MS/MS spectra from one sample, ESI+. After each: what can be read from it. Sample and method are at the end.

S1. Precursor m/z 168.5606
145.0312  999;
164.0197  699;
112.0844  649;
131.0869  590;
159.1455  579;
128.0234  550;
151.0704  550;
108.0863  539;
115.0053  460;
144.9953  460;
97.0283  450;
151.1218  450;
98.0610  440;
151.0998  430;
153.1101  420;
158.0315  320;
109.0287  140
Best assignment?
No confident formula. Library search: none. It comes off at 1.1 min.

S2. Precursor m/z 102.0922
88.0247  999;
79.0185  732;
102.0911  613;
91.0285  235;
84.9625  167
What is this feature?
Tentative composition C5H12NO+. Much of the strong signal is not assigned to this ion. It comes off at 1.2 min.

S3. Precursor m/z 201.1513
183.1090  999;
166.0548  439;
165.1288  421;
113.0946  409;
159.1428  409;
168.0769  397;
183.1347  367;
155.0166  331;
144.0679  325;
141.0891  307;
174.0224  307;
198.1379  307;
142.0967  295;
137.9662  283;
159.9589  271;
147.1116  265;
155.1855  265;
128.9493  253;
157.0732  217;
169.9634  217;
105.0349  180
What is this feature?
Neutral losses: 2 H2O to 165.1288. No confident formula. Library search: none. It comes off at 1.2 min.

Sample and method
Sample origin: Homo sapiens
Instrument: maXis
Preparation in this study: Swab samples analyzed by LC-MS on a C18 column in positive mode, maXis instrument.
Material: surfboard swab
Method: C18 column, positive mode, maXis
Dataset: Surferbiome London
